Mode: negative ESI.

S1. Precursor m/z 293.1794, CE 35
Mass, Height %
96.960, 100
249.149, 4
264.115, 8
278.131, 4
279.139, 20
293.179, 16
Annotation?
C14H29O4S-; most likely C14H30O4S as [M-H]-. No structure assigned. Likely class: Organic sulfuric acids and derivatives.
Chance of each structure for C14H30O4S [M-H]-: sodium-tetradecyl-sulfate, CCCCC(CC)CCC(CC(C)C)OS(=O)(=O)O, p=46%; Myristyl sulfate, CCCCCCCCCCCCCCOS(=O)(=O)O, p=3%; tetradecan-3-yl hydrogen sulfate, CCCCCCCCCCCC(CC)OS(=O)(=O)O, p=3%; 7-methyltridecyl hydrogen sulfate, CCCCCCC(C)CCCCCCOS(=O)(=O)O, p=3%; not listed, p=45%
Peak assignments: 96.960 HO4S- (loss of C14H28); 293.179 C14H29O4S- precursor

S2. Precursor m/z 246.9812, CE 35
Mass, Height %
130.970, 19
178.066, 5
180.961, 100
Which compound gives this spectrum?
Likely inorganic or metal-containing ion.

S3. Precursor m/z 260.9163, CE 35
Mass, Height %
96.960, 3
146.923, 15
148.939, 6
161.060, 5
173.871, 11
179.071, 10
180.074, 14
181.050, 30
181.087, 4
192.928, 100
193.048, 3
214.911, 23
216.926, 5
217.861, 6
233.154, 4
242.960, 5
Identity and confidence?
Likely inorganic or metal-containing ion.
